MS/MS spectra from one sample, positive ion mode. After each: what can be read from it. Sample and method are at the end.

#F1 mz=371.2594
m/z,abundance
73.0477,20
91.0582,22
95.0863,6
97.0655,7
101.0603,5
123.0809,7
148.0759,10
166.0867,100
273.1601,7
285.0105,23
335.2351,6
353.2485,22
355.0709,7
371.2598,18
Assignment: Ion formula probably C24H35O3+. Much of the strong signal is not assigned to this ion. RT 15.2 min.

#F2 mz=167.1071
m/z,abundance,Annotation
79.0552,26,C6H7+ (C4H8O2 lost)
84.9605,32,
93.0707,34,C7H9+ (C3H6O2 lost)
95.0862,20,C7H11+ (C3H4O2 lost)
97.0653,19,C6H9O+ (C4H6O lost)
107.0861,100,C8H11+ (C2H4O2 lost)
109.0654,20,C7H9O+ (C3H6O lost)
121.0654,45,C8H9O+ (C2H6O lost)
121.1017,59,C9H13+ (CH2O2 lost)
139.0763,25,C8H11O2+ (C2H4 lost)
149.0453,51,
149.0967,50,C10H13O+ (H2O lost)
149.1330,38,
167.1070,86,C10H15O2+ (precursor)
Assignment: Ion C10H15O2+, likely [M+H]+ of C10H14O2; structure open. RT 15.2 min.

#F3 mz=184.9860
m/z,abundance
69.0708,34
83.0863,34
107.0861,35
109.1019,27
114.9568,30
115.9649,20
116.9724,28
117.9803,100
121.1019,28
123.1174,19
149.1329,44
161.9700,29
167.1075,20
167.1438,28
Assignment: Not annotated. RT 15.3 min.

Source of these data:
Species: Mus musculus
MS platform: Q-Exactive
Study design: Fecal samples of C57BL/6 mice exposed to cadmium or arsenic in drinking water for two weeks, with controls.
Sample metadata: medium: drinking water; time: 2 weeks exposure; method: nanoLC Q-Exactive positive DDA; material: feces; strain: C57BL/6
Data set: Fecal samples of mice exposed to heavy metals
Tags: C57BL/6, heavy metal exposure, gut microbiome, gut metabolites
